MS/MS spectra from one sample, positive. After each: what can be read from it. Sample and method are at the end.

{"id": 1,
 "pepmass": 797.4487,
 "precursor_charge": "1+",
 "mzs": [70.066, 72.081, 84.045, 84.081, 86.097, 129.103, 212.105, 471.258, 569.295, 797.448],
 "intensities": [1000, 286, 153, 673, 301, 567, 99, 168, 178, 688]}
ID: Low-mass fragments fit 129.103 C6H13N2O+, 86.097 C5H12N+, 84.081 C5H10N+, 84.045 C4H6NO+, 72.081 C4H10N+, 70.066 C4H8N+. It comes off at 4.2 min.

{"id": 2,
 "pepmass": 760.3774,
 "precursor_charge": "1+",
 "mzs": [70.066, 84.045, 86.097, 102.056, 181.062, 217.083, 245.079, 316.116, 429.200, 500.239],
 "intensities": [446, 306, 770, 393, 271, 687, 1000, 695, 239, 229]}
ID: Low-mass fragments fit 102.056 C4H8NO2+, 86.097 C5H12N+, 84.045 C4H6NO+, 70.066 C4H8N+. It comes off at 4.2 min.

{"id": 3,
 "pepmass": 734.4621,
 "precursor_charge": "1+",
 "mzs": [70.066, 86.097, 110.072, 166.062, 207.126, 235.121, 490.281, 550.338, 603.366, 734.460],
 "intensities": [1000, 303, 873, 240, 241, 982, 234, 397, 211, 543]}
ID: Likely formula C35H59N9O8 ([M+H]+, ion C35H60N9O8+). It comes off at 4.2 min.
Peaks: 70.066 C4H8N+; 86.097 C5H12N+; 110.072 C5H8N3+; 166.062 C7H8N3O2+; 207.126 C10H15N4O+; 235.121 C11H15N4O2+; 490.281 C23H36N7O5+; 550.338 C26H44N7O6+; 603.366 C29H47N8O6+; 734.460 precursor

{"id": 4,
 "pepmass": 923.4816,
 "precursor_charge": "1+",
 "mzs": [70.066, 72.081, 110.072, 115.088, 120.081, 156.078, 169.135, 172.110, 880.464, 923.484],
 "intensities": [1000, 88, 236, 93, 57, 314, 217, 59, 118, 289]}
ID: Likely formula C43H62N12O11 ([M+H]+, ion C43H63N12O11+). It comes off at 4.2 min.
Peaks: 70.066 C4H8N+; 72.081 C4H10N+; 110.072 C5H8N3+; 115.088 C5H11N2O+; 120.081 C8H10N+; 156.078 C6H10N3O2+; 169.135 C9H17N2O+; 172.110 C7H14N3O2+; 923.484 precursor

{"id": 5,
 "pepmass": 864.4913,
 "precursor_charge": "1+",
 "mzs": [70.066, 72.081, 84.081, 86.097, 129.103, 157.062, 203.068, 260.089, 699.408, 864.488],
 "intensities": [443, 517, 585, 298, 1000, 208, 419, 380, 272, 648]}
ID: Low-mass fragments fit 157.062 C6H9N2O3+, 129.103 C6H13N2O+, 86.097 C5H12N+, 84.081 C5H10N+, 72.081 C4H10N+, 70.066 C4H8N+. It comes off at 4.3 min.

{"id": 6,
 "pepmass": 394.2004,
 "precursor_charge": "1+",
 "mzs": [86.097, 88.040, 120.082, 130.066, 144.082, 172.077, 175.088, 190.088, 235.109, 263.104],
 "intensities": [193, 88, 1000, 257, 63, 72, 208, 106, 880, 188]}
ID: Likely formula C19H27N3O6 ([M+H]+, ion C19H28N3O6+). It comes off at 4.3 min.
Peaks: 86.097 C5H12N+; 88.040 C3H6NO2+; 120.082 C8H10N+; 130.066 C9H8N+; 144.082 C10H10N+; 172.077 C11H10NO+; 175.088 C10H11N2O+; 190.088 C11H12NO2+; 235.109 C12H15N2O3+; 263.104 C13H15N2O4+
Chance of each structure for C19H27N3O6 [M+H]+: Asp-Phe-Leu, CC(C)CC(NC(=O)C(Cc1ccccc1)NC(=O)C(N)CC(=O)O)C(=O)O 0.30; Asp-Phe-Ile, CCC(C)C(NC(=O)C(Cc1ccccc1)NC(=O)C(N)CC(=O)O)C(=O)O 0.18; something else 0.52

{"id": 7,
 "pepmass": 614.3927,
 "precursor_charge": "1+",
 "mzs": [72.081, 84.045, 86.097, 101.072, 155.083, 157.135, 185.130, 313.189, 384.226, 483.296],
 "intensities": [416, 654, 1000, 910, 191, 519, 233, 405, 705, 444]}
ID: Tentatively CCC(C)C(NC(=O)C(NC(=O)C(C)NC(=O)C(C)N)C(C)C)C(=O)NC(CCC(N)=O)C(=O)NC(CC(C)C)C(=O)O or a related isomer (C28H51N7O8, [M+H]+). Class: Carboxylic acids and derivatives. It comes off at 4.3 min.
Peaks: 72.081 C4H10N+; 84.045 C4H6NO+; 86.097 C5H12N+; 101.072 C4H9N2O+; 155.083 C7H11N2O2+; 157.135 C8H17N2O+; 185.130 C9H17N2O2+; 384.226 C17H30N5O5+; 483.296 C22H39N6O6+

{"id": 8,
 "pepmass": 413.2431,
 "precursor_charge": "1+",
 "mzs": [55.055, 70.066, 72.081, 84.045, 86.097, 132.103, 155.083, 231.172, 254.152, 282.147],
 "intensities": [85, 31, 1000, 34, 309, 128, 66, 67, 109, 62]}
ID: Likely formula C19H32N4O6 ([M+H]+, ion C19H33N4O6+). It comes off at 4.3 min.
Peaks: 55.055 C4H7+; 72.081 C4H10N+; 86.097 C5H12N+; 132.103 C6H14NO2+; 155.083 C7H11N2O2+; 231.172 C11H23N2O3+; 254.152 C12H20N3O3+; 282.147 C13H20N3O4+

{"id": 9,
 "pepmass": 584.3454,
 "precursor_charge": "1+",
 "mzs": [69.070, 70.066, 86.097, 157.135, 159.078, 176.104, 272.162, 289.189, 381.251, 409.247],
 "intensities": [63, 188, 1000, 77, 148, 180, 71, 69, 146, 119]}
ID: Best ion formula, uncertain: C26H46N7O8+. This ion alone may not settle the call. It comes off at 4.3 min.
Peaks: 69.070 C5H9+; 70.066 C4H8N+; 86.097 C5H12N+; 157.135 C8H17N2O+; 159.078 C6H11N2O3+; 176.104 C6H14N3O3+; 272.162 C12H22N3O4+; 289.189 C12H25N4O4+; 409.247 C20H33N4O5+

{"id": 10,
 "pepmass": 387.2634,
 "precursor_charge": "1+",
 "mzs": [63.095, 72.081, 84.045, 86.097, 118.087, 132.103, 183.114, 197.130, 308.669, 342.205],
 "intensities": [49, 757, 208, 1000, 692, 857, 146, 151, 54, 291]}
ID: Best ion formula, uncertain: C18H35N4O5+. It comes off at 4.3 min.
Peaks: 72.081 C4H10N+; 84.045 C4H6NO+; 86.097 C5H12N+; 118.087 C5H12NO2+; 132.103 C6H14NO2+; 183.114 C9H15N2O2+; 197.130 C10H17N2O2+; 342.205 C16H28N3O5+

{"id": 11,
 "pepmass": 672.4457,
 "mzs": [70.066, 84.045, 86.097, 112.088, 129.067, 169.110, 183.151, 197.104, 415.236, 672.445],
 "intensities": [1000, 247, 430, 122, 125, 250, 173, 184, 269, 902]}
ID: Best ion formula, uncertain: C30H58N9O8+. It comes off at 4.3 min.
Peaks: 70.066 C4H8N+; 84.045 C4H6NO+; 86.097 C5H12N+; 112.088 C5H10N3+; 129.067 C5H9N2O2+; 169.110 C7H13N4O+; 183.151 C10H19N2O+; 415.236 C21H35O8+; 672.445 precursor

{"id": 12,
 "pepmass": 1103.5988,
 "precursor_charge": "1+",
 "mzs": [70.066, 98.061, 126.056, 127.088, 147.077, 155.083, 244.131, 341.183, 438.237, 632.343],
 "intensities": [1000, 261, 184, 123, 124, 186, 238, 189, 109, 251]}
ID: Low-mass fragments fit 155.083 C7H11N2O2+, 147.077 C5H11N2O3+, 127.088 C6H11N2O+, 126.056 C6H8NO2+, 98.061 C5H8NO+, 70.066 C4H8N+. It comes off at 4.4 min.

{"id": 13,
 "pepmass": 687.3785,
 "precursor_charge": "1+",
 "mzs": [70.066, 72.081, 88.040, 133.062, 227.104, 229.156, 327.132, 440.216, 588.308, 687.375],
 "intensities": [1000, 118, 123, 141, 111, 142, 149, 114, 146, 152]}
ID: Low-mass fragments fit 88.040 C3H6NO2+, 72.081 C4H10N+, 70.066 C4H8N+. It comes off at 4.4 min.

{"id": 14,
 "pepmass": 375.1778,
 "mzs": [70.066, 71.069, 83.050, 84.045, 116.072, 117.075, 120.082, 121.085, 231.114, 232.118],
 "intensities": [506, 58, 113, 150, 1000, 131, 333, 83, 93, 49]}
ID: Best ion formula, uncertain: C19H24N3O5+. What was isolated is the M+1 isotope of that ion. It comes off at 4.4 min.

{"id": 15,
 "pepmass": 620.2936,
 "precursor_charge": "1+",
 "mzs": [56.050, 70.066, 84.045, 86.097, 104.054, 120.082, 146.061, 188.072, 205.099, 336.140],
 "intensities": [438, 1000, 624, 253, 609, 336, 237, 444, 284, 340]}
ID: Best ion formula, uncertain: C28H42N7O7S+. It comes off at 4.4 min.
Peaks: 56.050 C3H6N+; 70.066 C4H8N+; 84.045 C4H6NO+; 86.097 C5H12N+; 104.054 C4H10NS+; 120.082 C8H10N+; 146.061 C9H8NO+; 205.099 C11H13N2O2+

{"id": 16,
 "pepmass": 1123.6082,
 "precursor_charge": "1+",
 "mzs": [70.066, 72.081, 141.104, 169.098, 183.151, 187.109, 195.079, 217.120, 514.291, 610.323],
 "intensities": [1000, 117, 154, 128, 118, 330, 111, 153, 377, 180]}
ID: Low-mass fragments fit 169.098 C8H13N2O2+, 141.104 C7H13N2O+, 72.081 C4H10N+, 70.066 C4H8N+. It comes off at 4.4 min.

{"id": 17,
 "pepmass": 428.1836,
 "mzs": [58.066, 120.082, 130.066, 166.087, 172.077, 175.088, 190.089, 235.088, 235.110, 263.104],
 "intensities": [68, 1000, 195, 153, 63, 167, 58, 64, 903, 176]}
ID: Likely Asp-Phe-Phe, NC(CC(=O)O)C(=O)NC(Cc1ccccc1)C(=O)NC(Cc1ccccc1)C(=O)O or a close isomer (C22H25N3O6, [M+H]+). Class: Polypeptides. It comes off at 4.4 min.
Peaks: 58.066 C3H8N+; 120.082 C8H10N+; 130.066 C9H8N+; 166.087 C9H12NO2+; 172.077 C11H10NO+; 175.088 C10H11N2O+; 235.088 C15H11N2O+; 235.110 C12H15N2O3+; 263.104 C13H15N2O4+
Chance of each structure for C22H25N3O6 [M+H]+: Asp-Phe-Phe, NC(CC(=O)O)C(=O)NC(Cc1ccccc1)C(=O)NC(Cc1ccccc1)C(=O)O 0.74; something else 0.26

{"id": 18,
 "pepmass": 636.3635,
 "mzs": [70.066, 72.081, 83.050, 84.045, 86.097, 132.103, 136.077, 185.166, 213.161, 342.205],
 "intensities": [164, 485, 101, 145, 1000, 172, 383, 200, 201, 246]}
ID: Likely formula C31H49N5O9 ([M+H]+, ion C31H50N5O9+). It comes off at 4.4 min.
Peaks: 70.066 C4H8N+; 72.081 C4H10N+; 83.050 C5H7O+; 84.045 C4H6NO+; 86.097 C5H12N+; 132.103 C6H14NO2+; 136.077 C8H10NO+; 185.166 C10H21N2O+; 213.161 C11H21N2O2+; 342.205 C16H28N3O5+

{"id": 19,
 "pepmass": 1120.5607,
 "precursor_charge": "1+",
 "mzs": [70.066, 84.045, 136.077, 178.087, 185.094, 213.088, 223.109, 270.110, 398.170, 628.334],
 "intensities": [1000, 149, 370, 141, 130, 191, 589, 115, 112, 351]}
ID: Low-mass fragments fit 136.077 C8H10NO+, 84.045 C4H6NO+, 70.066 C4H8N+. It comes off at 4.4 min.

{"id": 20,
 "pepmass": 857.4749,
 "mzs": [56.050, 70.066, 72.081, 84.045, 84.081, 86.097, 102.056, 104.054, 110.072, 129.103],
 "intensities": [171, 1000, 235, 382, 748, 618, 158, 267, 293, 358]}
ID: Low-mass fragments fit 129.103 C6H13N2O+, 110.072 C5H8N3+, 102.056 C4H8NO2+, 86.097 C5H12N+, 84.081 C5H10N+, 84.045 C4H6NO+, 72.081 C4H10N+, 70.066 C4H8N+, 56.050 C3H6N+. It comes off at 4.4 min.

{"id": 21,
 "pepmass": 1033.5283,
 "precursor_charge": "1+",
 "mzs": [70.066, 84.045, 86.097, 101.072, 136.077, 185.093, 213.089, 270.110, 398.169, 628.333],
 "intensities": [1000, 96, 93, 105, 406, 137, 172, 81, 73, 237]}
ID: Likely formula C47H72N10O16 ([M+H]+, ion C47H73N10O16+). It comes off at 4.4 min.
Peaks: 70.066 C4H8N+; 84.045 C4H6NO+; 86.097 C5H12N+; 101.072 C4H9N2O+; 136.077 C8H10NO+; 185.093 C8H13N2O3+; 213.089 C9H13N2O4+; 270.110 C11H16N3O5+

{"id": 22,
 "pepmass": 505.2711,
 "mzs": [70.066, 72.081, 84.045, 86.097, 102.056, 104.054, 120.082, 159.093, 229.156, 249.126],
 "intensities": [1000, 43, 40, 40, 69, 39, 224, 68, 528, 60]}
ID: Likely formula C25H36N4O7 ([M+H]+, ion C25H37N4O7+). It comes off at 4.5 min.
Peaks: 70.066 C4H8N+; 72.081 C4H10N+; 102.056 C4H8NO2+; 120.082 C8H10N+; 159.093 C10H11N2+; 229.156 C11H21N2O3+; 249.126 C13H17N2O3+

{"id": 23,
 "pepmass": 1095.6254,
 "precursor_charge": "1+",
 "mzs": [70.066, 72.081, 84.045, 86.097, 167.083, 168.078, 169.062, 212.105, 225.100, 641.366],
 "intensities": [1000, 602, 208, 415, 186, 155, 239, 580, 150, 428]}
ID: Best ion formula, uncertain: C48H83N14O15+. It comes off at 4.5 min.
Peaks: 70.066 C4H8N+; 72.081 C4H10N+; 84.045 C4H6NO+; 86.097 C5H12N+; 167.083 C8H11N2O2+; 168.078 C7H10N3O2+; 169.062 C7H9N2O3+; 212.105 C9H14N3O3+; 225.100 C9H13N4O3+

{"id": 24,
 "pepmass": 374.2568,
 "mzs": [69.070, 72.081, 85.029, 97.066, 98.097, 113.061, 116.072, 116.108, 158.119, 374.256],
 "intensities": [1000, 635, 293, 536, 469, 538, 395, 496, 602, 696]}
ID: Best ion formula, uncertain: C19H36NO6+. It comes off at 4.5 min.
Peaks: 69.070 C5H9+; 72.081 C4H10N+; 85.029 C4H5O2+; 97.066 C6H9O+; 98.097 C6H12N+; 113.061 C6H9O2+; 116.072 C5H10NO2+; 116.108 C6H14NO+; 158.119 C8H16NO2+; 374.256 precursor

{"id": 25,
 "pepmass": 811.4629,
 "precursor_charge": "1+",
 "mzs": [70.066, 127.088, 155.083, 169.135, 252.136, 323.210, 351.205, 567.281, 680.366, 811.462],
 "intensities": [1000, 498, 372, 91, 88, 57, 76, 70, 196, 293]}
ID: Best ion formula, uncertain: C37H63N8O12+. It comes off at 4.5 min.
Peaks: 70.066 C4H8N+; 127.088 C6H11N2O+; 155.083 C7H11N2O2+; 169.135 C9H17N2O+; 252.136 C12H18N3O3+; 323.210 C16H27N4O3+; 567.281 C25H39N6O9+; 680.366 C31H50N7O10+; 811.462 precursor

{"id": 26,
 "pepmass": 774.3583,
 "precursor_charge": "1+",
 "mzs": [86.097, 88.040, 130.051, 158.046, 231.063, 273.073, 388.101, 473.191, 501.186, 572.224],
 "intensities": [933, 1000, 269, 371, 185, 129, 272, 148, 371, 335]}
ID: Likely formula C32H51N7O15 ([M+H]+, ion C32H52N7O15+). It comes off at 4.5 min.
Peaks: 86.097 C5H12N+; 88.040 C3H6NO2+; 130.051 C5H8NO3+; 158.046 C6H8NO4+; 231.063 C8H11N2O6+; 273.073 C10H13N2O7+; 572.224 C23H34N5O12+

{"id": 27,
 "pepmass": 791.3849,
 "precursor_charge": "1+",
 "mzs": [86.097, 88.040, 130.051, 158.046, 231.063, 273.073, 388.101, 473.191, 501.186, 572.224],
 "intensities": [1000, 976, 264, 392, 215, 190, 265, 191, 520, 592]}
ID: Best ion formula, uncertain: C32H55N8O15+. It comes off at 4.5 min.
Peaks: 86.097 C5H12N+; 88.040 C3H6NO2+; 130.051 C5H8NO3+; 158.046 C6H8NO4+; 231.063 C8H11N2O6+; 273.073 C10H13N2O7+; 572.224 C23H34N5O12+

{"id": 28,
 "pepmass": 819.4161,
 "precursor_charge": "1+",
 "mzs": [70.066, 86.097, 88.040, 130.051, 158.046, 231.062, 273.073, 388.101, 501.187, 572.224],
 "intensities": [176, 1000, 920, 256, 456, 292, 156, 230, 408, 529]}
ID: Low-mass fragments fit 158.046 C6H8NO4+, 130.051 C5H8NO3+, 88.040 C3H6NO2+, 86.097 C5H12N+, 70.066 C4H8N+. It comes off at 4.5 min.

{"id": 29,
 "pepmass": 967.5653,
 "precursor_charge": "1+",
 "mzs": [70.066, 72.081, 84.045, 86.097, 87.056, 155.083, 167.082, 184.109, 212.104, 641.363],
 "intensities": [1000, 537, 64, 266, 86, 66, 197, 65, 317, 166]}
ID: Best ion formula, uncertain: C43H75N12O13+. It comes off at 4.5 min.
Peaks: 70.066 C4H8N+; 72.081 C4H10N+; 84.045 C4H6NO+; 86.097 C5H12N+; 87.056 C3H7N2O+; 155.083 C7H11N2O2+; 167.082 C8H11N2O2+; 184.109 C8H14N3O2+; 212.104 C9H14N3O3+

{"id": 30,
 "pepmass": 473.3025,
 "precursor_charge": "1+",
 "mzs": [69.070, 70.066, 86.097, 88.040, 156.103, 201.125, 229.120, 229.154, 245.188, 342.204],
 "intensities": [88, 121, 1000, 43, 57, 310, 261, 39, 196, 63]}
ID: Best ion formula, uncertain: C22H41N4O7+. A better scan would help confirm this. It comes off at 4.5 min.
Peaks: 69.070 C5H9+; 70.066 C4H8N+; 86.097 C5H12N+; 88.040 C3H6NO2+; 156.103 C8H14NO2+; 201.125 C9H17N2O3+; 229.120 C10H17N2O4+; 245.188 C12H25N2O3+; 342.204 C16H28N3O5+

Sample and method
Source: Homo sapiens
MS platform: Q Exactive
Treatment: before Trikafta
Clinical group: cystic fibrosis
Project: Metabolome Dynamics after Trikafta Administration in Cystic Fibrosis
